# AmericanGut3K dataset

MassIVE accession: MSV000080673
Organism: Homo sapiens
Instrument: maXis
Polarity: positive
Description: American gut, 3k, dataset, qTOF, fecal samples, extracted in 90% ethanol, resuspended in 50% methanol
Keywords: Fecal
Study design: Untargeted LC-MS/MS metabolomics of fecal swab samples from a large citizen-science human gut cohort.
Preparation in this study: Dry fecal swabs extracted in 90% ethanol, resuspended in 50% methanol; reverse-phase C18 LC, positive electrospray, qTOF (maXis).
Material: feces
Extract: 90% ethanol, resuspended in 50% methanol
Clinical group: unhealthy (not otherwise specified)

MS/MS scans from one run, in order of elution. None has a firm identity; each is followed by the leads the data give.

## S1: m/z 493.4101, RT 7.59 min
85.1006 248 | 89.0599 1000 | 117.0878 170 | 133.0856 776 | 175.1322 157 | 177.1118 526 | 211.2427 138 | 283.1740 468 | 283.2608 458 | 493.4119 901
Likely formula C27H56O7 ([M+H]+, ion C27H57O7+). Estimated probability 0.90.
Annotated peaks: 493.4119: precursor; 283.1740: C12H27O7+; 211.2427: C15H31+; 175.1322: C9H19O3+; 85.1006: C6H13+
Chance of each structure for C27H56O7 [M+H]+: CCCCCCCCCCCCCCCOCCOCCOCCOCCOCCOCCO: 0.45; none of these: 0.55

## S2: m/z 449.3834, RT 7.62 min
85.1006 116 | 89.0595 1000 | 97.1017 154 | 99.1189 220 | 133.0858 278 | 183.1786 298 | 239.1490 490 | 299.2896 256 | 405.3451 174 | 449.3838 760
Likely formula C25H52O6 ([M+H]+, ion C25H53O6+). Estimated probability 0.84.
Annotated peaks: 449.3838: precursor; 239.1490: C10H23O6+; 97.1017: C7H13+; 85.1006: C6H13+
Chance of each structure for C25H52O6 [M+H]+: CCCCCCCCCCCCCCCOCCOCCOCCOCCOCCO: 0.38; CCCCCCCCOCCOCCOCCOCCOCCOCCCCCCC: 0.10; CCCCCCCCCCOCCOCCOCCOCCOCCOCCCCC: 0.07; CCCCCCCCCCOCCOCCOCCOCCOCCOCC(C)CC: 0.05; CCCCCCOCCOCCOCCCCCCCCOCCOCCOCCC: 0.03; none of these: 0.37

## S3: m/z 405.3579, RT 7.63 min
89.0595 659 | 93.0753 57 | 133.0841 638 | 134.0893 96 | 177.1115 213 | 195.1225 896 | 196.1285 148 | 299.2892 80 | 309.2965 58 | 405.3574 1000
Likely formula C23H48O5 ([M+H]+, ion C23H49O5+). This scan alone may not settle the call. Estimated probability 0.73.
Annotated peaks: 405.3574: precursor; 195.1225: C8H19O5+
Chance of each structure for C23H48O5 [M+H]+: 2-[2-[2-(2-pentadecoxyethoxy)ethoxy]ethoxy]ethanol, CCCCCCCCCCCCCCCOCCOCCOCCOCCO: 0.37; CC(C)CCCC(C)CCCC(C)CCOCCOCCOCCOCCO: 0.03; none of these: 0.60
